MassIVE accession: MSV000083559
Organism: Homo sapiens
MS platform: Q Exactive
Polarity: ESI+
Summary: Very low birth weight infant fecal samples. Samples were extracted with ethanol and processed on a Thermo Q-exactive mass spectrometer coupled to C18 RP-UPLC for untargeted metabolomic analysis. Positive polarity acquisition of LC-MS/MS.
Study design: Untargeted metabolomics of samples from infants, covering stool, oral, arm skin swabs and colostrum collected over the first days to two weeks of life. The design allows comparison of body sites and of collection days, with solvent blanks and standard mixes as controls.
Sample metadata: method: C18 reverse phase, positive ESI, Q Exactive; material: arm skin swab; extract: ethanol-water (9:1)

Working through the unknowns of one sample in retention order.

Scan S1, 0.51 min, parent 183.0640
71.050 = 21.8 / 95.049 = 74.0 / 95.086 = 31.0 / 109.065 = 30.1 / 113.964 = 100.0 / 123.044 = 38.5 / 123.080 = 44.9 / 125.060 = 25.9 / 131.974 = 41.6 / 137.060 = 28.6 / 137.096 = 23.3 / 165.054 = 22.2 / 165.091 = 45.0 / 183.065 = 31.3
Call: Tentative composition C9H11O4+. A better scan would help confirm this.
Annotated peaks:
m/z 183.065 precursor
m/z 165.054 C9H9O3+ loss of H2O
m/z 137.060 C8H9O2+ loss of CH2O2
m/z 125.060 C7H9O2+ loss of C2H2O2
m/z 123.044 C7H7O2+ loss of C2H4O2
m/z 109.065 C7H9O+ loss of C2H2O3
m/z 95.086 C7H11+ loss of C2O4
m/z 95.049 C6H7O+ loss of C3H4O3
m/z 71.050 C4H7O+ loss of C5H4O3

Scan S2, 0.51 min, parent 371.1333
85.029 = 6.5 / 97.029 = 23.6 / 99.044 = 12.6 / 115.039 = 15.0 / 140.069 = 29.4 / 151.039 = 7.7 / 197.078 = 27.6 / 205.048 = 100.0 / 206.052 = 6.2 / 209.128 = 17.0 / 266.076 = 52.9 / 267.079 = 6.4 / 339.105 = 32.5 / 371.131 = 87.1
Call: By mass alone: 115.039 C5H7O3+, 85.029 C4H5O2+.

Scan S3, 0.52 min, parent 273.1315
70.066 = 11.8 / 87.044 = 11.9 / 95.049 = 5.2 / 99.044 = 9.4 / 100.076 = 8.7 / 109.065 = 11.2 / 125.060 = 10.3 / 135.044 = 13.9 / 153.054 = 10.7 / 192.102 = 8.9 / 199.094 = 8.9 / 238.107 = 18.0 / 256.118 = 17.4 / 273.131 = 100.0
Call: By mass alone: 87.044 C4H7O2+, 70.066 C4H8N+.
